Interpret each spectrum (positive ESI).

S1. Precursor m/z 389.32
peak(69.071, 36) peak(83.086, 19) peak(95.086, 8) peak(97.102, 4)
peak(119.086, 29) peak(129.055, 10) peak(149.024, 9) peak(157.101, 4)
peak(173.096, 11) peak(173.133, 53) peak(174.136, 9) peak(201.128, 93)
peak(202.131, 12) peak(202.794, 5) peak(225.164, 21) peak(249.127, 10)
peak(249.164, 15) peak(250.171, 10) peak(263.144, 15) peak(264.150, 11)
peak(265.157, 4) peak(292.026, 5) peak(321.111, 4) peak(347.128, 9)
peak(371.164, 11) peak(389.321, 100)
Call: By mass alone: 119.086 C9H11+, 95.086 C7H11+, 83.086 C6H11+, 69.071 C5H9+. tR 57.5 min.

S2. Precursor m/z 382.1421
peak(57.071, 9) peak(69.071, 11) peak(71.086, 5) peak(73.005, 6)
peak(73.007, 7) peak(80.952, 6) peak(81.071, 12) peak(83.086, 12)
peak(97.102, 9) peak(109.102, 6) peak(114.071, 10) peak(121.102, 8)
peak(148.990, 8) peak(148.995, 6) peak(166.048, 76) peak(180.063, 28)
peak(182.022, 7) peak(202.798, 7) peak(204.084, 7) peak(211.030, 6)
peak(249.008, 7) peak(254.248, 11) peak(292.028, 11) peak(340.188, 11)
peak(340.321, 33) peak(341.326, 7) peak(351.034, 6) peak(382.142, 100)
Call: By mass alone: 121.102 C9H13+, 109.102 C8H13+, 97.102 C7H13+, 83.086 C6H11+, 81.071 C6H9+, 71.086 C5H11+, 69.071 C5H9+, 57.071 C4H9+. tR 57.5 min.

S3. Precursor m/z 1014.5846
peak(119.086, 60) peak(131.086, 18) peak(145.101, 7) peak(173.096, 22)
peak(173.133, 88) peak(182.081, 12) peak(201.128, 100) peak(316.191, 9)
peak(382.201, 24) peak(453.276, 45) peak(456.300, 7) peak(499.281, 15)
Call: By mass alone: 145.101 C11H13+, 131.086 C10H11+, 119.086 C9H11+. tR 57.7 min.

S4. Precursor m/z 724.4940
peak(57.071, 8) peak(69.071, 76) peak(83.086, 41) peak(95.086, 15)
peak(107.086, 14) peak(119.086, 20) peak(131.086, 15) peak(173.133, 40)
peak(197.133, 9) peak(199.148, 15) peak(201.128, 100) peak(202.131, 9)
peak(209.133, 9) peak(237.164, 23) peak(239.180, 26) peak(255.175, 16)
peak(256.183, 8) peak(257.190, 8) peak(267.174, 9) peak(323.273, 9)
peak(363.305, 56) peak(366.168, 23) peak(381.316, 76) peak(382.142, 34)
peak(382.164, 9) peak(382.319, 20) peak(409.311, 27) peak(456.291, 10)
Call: By mass alone: 131.086 C10H11+, 119.086 C9H11+, 107.086 C8H11+, 95.086 C7H11+, 83.086 C6H11+, 69.071 C5H9+, 57.071 C4H9+. tR 57.8 min.

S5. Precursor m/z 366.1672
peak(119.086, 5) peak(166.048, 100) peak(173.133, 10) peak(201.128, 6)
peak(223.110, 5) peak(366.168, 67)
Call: By mass alone: 119.086 C9H11+. tR 57.9 min.

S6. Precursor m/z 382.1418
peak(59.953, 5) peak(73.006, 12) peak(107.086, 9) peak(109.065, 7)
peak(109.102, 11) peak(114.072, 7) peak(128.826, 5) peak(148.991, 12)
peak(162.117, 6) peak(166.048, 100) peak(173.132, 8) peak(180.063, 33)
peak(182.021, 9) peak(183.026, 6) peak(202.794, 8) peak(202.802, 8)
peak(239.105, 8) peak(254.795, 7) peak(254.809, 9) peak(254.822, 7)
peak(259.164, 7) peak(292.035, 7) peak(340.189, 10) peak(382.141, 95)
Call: By mass alone: 109.102 C8H13+, 109.065 C7H9O+, 107.086 C8H11+. tR 57.9 min.

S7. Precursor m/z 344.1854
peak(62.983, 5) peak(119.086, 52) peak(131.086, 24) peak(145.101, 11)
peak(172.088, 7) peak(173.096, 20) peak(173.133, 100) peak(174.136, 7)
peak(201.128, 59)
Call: By mass alone: 145.101 C11H13+, 131.086 C10H11+, 119.086 C9H11+. tR 58.0 min.

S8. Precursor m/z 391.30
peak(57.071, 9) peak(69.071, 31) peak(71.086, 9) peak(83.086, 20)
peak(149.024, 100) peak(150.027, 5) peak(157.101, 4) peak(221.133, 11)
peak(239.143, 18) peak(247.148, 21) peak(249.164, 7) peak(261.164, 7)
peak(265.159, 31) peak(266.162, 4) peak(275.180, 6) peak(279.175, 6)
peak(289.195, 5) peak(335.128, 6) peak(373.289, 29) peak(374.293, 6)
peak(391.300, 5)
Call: By mass alone: 83.086 C6H11+, 71.086 C5H11+, 69.071 C5H9+, 57.071 C4H9+. tR 58.0 min.

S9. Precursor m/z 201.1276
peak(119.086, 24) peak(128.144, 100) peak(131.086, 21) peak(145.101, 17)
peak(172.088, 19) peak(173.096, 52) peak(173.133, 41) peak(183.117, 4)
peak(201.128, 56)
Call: By mass alone: 145.101 C11H13+, 131.086 C10H11+, 128.144 C8H18N+, 119.086 C9H11+. tR 58.1 min.

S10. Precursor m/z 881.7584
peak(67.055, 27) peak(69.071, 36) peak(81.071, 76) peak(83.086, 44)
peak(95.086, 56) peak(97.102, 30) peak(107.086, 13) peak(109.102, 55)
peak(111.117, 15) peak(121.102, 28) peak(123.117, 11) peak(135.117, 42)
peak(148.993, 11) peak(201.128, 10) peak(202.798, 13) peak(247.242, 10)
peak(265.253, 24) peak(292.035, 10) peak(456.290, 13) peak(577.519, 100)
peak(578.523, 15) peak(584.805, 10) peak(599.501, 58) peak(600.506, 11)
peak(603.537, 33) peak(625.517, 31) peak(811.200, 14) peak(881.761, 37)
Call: By mass alone: 123.117 C9H15+, 121.102 C9H13+, 111.117 C8H15+, 109.102 C8H13+, 107.086 C8H11+, 97.102 C7H13+, 95.086 C7H11+, 83.086 C6H11+, 81.071 C6H9+, 69.071 C5H9+, 67.055 C5H7+. tR 58.3 min.

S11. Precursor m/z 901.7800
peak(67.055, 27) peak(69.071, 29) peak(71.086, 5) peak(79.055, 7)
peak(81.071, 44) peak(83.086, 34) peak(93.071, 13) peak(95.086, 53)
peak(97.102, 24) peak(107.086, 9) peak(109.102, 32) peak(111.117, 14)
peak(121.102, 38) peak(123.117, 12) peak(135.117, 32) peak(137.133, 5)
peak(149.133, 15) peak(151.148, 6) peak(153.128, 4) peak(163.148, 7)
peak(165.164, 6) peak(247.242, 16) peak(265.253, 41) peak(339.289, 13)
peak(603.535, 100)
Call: By mass alone: 165.164 C12H21+, 163.148 C12H19+, 151.148 C11H19+, 149.133 C11H17+, 123.117 C9H15+, 121.102 C9H13+, 111.117 C8H15+, 109.102 C8H13+, 107.086 C8H11+, 97.102 C7H13+, 95.086 C7H11+, 93.071 C7H9+, 83.086 C6H11+, 81.071 C6H9+, 79.055 C6H7+, 69.071 C5H9+, 67.055 C5H7+. tR 58.4 min.

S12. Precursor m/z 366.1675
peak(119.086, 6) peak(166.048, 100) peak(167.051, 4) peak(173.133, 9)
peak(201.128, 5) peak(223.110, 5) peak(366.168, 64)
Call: By mass alone: 119.086 C9H11+. tR 58.6 min.

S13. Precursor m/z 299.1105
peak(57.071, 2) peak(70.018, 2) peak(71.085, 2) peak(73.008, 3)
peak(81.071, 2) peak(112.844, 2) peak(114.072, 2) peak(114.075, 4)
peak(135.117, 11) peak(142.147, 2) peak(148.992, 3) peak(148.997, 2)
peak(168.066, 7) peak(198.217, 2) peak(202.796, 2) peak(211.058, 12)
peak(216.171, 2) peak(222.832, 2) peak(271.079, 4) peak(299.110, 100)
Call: By mass alone: 81.071 C6H9+, 71.085 C5H11+, 57.071 C4H9+. tR 58.6 min.

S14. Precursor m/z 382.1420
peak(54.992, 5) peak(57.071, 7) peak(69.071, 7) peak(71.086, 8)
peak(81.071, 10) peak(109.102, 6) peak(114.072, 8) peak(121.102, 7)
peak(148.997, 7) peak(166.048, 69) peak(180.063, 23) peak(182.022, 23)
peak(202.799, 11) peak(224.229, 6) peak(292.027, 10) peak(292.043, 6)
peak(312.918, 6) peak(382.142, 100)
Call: By mass alone: 121.102 C9H13+, 109.102 C8H13+, 81.071 C6H9+, 71.086 C5H11+, 69.071 C5H9+, 57.071 C4H9+. tR 58.6 min.

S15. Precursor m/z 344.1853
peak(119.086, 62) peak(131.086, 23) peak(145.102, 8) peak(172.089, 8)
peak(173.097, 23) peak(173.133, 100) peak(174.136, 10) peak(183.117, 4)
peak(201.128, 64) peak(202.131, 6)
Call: By mass alone: 145.102 C11H13+, 131.086 C10H11+, 119.086 C9H11+. tR 58.7 min.

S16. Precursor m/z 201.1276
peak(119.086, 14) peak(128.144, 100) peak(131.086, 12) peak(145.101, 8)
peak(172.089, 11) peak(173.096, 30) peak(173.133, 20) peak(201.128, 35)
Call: By mass alone: 145.101 C11H13+, 131.086 C10H11+, 128.144 C8H18N+, 119.086 C9H11+. tR 58.8 min.

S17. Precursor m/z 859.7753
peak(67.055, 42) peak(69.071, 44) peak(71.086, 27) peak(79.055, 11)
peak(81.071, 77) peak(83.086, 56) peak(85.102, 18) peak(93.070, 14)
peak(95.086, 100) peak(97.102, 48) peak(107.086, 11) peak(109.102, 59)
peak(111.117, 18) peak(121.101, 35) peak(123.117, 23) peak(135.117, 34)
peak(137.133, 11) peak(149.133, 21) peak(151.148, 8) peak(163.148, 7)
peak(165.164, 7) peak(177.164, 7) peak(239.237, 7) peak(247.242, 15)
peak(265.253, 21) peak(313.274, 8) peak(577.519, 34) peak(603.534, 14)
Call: By mass alone: 165.164 C12H21+, 163.148 C12H19+, 151.148 C11H19+, 149.133 C11H17+, 137.133 C10H17+, 123.117 C9H15+, 121.101 C9H13+, 111.117 C8H15+, 109.102 C8H13+, 107.086 C8H11+, 97.102 C7H13+, 95.086 C7H11+, 93.070 C7H9+, 85.102 C6H13+, 83.086 C6H11+, 81.071 C6H9+, 79.055 C6H7+, 71.086 C5H11+, 69.071 C5H9+, 67.055 C5H7+. tR 58.9 min.

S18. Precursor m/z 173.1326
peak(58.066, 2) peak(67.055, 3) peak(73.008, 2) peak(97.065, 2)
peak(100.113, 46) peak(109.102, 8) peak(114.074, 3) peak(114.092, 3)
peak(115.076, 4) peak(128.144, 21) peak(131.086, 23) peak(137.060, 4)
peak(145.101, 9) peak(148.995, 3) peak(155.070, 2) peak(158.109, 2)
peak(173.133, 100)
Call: By mass alone: 145.101 C11H13+, 131.086 C10H11+, 67.055 C5H7+. tR 59.2 min.

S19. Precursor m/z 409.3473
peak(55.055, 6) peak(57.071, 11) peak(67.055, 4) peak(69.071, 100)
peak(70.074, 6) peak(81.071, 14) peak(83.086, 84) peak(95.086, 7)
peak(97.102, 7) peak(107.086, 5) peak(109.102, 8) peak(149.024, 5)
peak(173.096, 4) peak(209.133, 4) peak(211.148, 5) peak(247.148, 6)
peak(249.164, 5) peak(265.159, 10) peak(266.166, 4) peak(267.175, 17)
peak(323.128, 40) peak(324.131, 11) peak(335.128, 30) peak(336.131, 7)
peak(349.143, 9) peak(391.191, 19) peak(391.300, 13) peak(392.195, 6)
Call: By mass alone: 109.102 C8H13+, 97.102 C7H13+, 95.086 C7H11+, 83.086 C6H11+, 81.071 C6H9+, 69.071 C5H9+, 57.071 C4H9+, 55.055 C4H7+. tR 59.4 min.

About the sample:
Sample origin: Aspergillus aculeatus
MS platform: Q Exactive
Project: FAC-MS A terreus
Tags: FAC-MS
Repository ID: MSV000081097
